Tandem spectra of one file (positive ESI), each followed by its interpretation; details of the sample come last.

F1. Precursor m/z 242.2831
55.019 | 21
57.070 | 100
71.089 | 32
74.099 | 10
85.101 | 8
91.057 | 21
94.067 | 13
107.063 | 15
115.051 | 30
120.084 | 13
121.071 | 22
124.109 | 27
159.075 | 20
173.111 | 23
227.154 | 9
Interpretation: The ion is C16H36N+. Much of the strong signal is not assigned to this ion. RT = 335 s

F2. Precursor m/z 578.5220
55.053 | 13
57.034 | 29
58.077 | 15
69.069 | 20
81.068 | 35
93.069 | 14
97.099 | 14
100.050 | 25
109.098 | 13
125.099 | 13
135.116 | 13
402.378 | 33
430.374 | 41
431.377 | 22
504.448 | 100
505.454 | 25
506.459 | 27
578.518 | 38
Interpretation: Small ions: 69.069 C5H9+, 57.034 C3H5O+, 55.053 C4H7+. No confident formula. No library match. RT = 360 s

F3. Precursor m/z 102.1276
51.024 | 11
58.065 | 100 (C3H8N+ loss of C3H8)
59.067 | 24
74.920 | 5
Interpretation: [M+H]+ of C6H15N, probably Triethylamine, CCN(CC)CC. Class: Organonitrogen compounds. RT = 336 s.
Candidates for C6H15N [M+H]+, with the chance of each: Triethylamine, CCN(CC)CC 0.75; other 0.25

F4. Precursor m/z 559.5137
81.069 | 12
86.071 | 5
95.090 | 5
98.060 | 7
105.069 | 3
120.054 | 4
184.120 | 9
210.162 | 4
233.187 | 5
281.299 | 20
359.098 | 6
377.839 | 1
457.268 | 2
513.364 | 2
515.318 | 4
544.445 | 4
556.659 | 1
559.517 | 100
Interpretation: The ion is C34H68N2NaO2+. This ion alone may not settle the call. RT = 322 s

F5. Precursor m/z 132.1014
58.065 | 100 (C3H8N+ loss of C3H6O2)
60.081 | 20 (C3H10N+ loss of C3H4O2)
62.929 | 31
64.928 | 13
65.038 | 7 (C5H5+ loss of CH9NO2)
79.052 | 4
91.057 | 8
95.064 | 5
102.951 | 3
Interpretation: The ion is C6H14NO2+. This scan alone may not settle the call. RT = 338 s.
Candidates, with the chance of each: Beta-alanine betaine, C[N+](C)(C)CCC(=O)[O-] as [M]+ 0.23; Alanine betaine, CC(C(=O)[O-])[N+](C)(C)C as [M+H]+ 0.06; (3-hydroxy-2-oxopropyl)-trimethylazanium, C[N+](C)(C)CC(=O)CO as [M]+ 0.05; (2-methoxy-2-oxoethyl)-trimethylazanium, COC(=O)C[N+](C)(C)C as [M]+ 0.04; other 0.62

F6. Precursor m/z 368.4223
57.070 | 30 (C4H9+)
58.065 | 14 (C3H8N+)
60.081 | 100 (C3H10N+)
61.085 | 5
69.068 | 3
71.088 | 8
73.045 | 4
85.100 | 5
95.049 | 3
97.106 | 6
111.079 | 3
202.003 | 4
211.150 | 6
234.783 | 9
325.320 | 2
368.422 | 24 (C25H54N+ (precursor))
Interpretation: Tentatively docosyl(trimethyl)azanium, CCCCCCCCCCCCCCCCCCCCCC[N+](C)(C)C or a related isomer (C25H54N, [M]+). Class: Organonitrogen compounds. This scan alone may not settle the call. RT = 358 s.
Candidates for C25H54N [M]+, with the chance of each: docosyl(trimethyl)azanium, CCCCCCCCCCCCCCCCCCCCCC[N+](C)(C)C 0.63; other 0.37

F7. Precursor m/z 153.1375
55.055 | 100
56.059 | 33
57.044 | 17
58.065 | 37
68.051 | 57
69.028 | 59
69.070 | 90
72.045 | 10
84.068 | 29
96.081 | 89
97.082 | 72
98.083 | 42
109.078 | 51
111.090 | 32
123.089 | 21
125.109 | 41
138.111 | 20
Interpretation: Neutral losses: C3H6 to 111.090. Small ions: 96.081 C6H10N+, 69.070 C5H9+, 58.065 C3H8N+, 57.044 C2H5N2+, 55.055 C4H7+. Formula candidates: C9H17N2+ (46% of fragment height). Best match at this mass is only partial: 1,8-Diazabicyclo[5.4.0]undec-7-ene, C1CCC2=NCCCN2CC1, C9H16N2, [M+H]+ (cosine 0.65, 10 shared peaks). RT = 343 s

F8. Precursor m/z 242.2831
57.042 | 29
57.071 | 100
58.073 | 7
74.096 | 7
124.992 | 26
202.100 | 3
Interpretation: The ion is C16H36N+. This scan alone may not settle the call. Much of the strong signal is not assigned to this ion. RT = 339 s

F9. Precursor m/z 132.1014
58.065 | 100 (C3H8N+ loss of C3H6O2)
61.083 | 4
62.928 | 31
64.926 | 22
73.025 | 8
74.033 | 3
74.922 | 3
106.062 | 3
Interpretation: The ion is C6H14NO2+. This scan alone may not settle the call. RT = 324 s.
Candidates, with the chance of each: (2-hydroxy-3-oxopropyl)-trimethylazanium, C[N+](C)(C)CC(O)C=O as [M]+ 0.12; Beta-alanine betaine, C[N+](C)(C)CCC(=O)[O-] as [M]+ 0.11; other 0.77

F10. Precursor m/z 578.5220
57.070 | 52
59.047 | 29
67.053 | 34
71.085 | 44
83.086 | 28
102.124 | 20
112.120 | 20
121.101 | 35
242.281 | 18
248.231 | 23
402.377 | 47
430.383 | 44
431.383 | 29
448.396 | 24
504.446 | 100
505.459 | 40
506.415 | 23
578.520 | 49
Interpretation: Small ions: 83.086 C6H11+, 71.085 C5H11+, 57.070 C4H9+. No confident formula. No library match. RT = 348 s

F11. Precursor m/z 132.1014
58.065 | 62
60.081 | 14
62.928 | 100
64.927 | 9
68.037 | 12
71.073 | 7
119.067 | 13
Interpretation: The ion is C6H14NO2+. Much of the strong signal is not assigned to this ion. RT = 349 s

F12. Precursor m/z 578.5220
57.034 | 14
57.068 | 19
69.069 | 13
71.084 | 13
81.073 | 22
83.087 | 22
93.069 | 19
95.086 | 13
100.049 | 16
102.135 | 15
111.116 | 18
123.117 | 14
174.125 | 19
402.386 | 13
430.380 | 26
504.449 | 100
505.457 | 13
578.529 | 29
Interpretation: Small ions: 123.117 C9H15+, 111.116 C8H15+, 95.086 C7H11+, 71.084 C5H11+, 69.069 C5H9+, 57.068 C4H9+, 57.034 C3H5O+. Formula candidates: C35H68N3O3+ (76% of fragment height). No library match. RT = 359 s

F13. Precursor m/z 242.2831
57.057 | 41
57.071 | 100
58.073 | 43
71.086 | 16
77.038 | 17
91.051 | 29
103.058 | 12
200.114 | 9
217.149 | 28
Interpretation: The ion is C16H36N+. RT = 353 s

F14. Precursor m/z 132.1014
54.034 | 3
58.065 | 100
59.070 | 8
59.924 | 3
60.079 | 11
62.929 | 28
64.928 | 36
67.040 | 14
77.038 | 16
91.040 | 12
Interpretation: The ion is C6H14NO2+. This scan alone may not settle the call. Much of the strong signal is not assigned to this ion. RT = 338 s

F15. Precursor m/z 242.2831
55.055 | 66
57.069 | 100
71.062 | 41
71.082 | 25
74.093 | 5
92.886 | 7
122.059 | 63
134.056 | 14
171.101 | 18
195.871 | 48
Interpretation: The ion is C16H36N+. Much of the strong signal is not assigned to this ion. RT = 335 s

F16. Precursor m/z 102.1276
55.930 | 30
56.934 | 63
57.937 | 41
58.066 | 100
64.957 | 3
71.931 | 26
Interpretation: C6H16N+; most likely C6H15N as [M+H]+. No structure assigned. Much of the strong signal is not assigned to this ion. RT = 368 s

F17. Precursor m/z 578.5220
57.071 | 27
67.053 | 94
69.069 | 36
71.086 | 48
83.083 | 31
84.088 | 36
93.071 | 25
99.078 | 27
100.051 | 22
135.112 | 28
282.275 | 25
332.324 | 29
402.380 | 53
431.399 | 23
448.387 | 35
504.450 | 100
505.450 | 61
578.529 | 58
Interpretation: Small ions: 93.071 C7H9+, 71.086 C5H11+, 69.069 C5H9+, 57.071 C4H9+. Formula candidates: C35H68N3O3+ (86% of fragment height). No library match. RT = 352 s

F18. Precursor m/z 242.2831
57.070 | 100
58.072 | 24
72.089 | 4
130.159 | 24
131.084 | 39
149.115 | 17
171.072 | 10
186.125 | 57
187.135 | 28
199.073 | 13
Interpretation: The ion is C16H36N+. Much of the strong signal is not assigned to this ion. RT = 337 s

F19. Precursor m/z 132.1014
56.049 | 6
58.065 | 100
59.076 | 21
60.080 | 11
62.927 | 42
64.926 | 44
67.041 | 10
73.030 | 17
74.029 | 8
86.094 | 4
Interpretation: The ion is C6H14NO2+. Much of the strong signal is not assigned to this ion. RT = 325 s

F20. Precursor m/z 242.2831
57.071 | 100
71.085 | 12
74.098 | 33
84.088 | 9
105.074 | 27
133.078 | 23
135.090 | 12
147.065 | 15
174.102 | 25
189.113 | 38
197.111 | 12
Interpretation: The ion is C16H36N+. Much of the strong signal is not assigned to this ion. RT = 338 s

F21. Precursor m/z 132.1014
53.939 | 7
55.934 | 10
56.942 | 12
58.065 | 100 (C3H8N+ loss of C3H6O2)
59.074 | 7
60.081 | 7 (C3H10N+ loss of C3H4O2)
62.929 | 7
64.926 | 14
72.936 | 3
73.028 | 3
79.943 | 2
90.908 | 2
Interpretation: C6H14NO2+; most likely C6H13NO2 as [M+H]+. No structure assigned. Class: Carboxylic acids and derivatives. RT = 367 s

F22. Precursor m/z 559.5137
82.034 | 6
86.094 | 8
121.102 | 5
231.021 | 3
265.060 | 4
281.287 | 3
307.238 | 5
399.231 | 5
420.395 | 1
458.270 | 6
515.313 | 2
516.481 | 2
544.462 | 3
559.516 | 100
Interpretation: The ion is C34H68N2NaO2+. This ion alone may not settle the call. RT = 318 s

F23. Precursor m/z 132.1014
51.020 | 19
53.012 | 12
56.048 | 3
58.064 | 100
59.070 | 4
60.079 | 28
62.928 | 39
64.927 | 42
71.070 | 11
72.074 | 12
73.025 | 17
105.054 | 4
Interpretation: The ion is C6H14NO2+. This scan alone may not settle the call. Much of the strong signal is not assigned to this ion. RT = 329 s

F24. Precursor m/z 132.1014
51.024 | 18 (C4H3+ loss of C2H11NO2)
56.050 | 5 (C3H6N+ loss of C3H8O2)
56.942 | 9
58.066 | 100 (C3H8N+ loss of C3H6O2)
59.069 | 24
60.082 | 34 (C3H10N+ loss of C3H4O2)
67.019 | 4 (C4H3O+ loss of C2H11NO)
76.936 | 6
Interpretation: The ion is C6H14NO2+. This scan alone may not settle the call. RT = 364 s.
Candidates, with the chance of each: Alanine betaine, CC(C(=O)[O-])[N+](C)(C)C as [M+H]+ 0.26; (2-methoxy-2-oxoethyl)-trimethylazanium, COC(=O)C[N+](C)(C)C as [M]+ 0.05; Beta-alanine betaine, C[N+](C)(C)CCC(=O)[O-] as [M+H]+ 0.04; (3-hydroxy-2-oxopropyl)-trimethylazanium, C[N+](C)(C)CC(=O)CO as [M]+ 0.03; other 0.62

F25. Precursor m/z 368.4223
55.053 | 6 (C4H7+)
57.069 | 42 (C4H9+)
58.064 | 5 (C3H8N+)
58.073 | 5
60.080 | 100 (C3H10N+)
61.083 | 6
71.085 | 15 (C5H11+)
81.066 | 4
85.102 | 8 (C6H13+)
110.060 | 2
114.128 | 5 (C7H16N+)
143.083 | 3
282.269 | 3
324.327 | 5
325.324 | 5
368.424 | 23 (C25H54N+ (precursor))
Interpretation: Likely docosyl(trimethyl)azanium, CCCCCCCCCCCCCCCCCCCCCC[N+](C)(C)C or a close isomer (C25H54N, [M]+). Class: Organonitrogen compounds. RT = 355 s.
Candidates for C25H54N [M]+, with the chance of each: docosyl(trimethyl)azanium, CCCCCCCCCCCCCCCCCCCCCC[N+](C)(C)C 0.76; other 0.24

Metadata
Organism listed for the study: Marine sponges, algae and tunicates
Study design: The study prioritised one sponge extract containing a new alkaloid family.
Preparation in this study: Ethanol extracts partitioned with n-BuOH, analysed by UPLC-QTOF-MS/MS (Agilent 6545); pure compounds run as authentic standards.
Method: UPLC-QTOF MS/MS, Agilent 6545
Material: marine sponge n-BuOH extract
Extract: n-BuOH partition of EtOH extract
Project: Marine Specimens Lab
Repository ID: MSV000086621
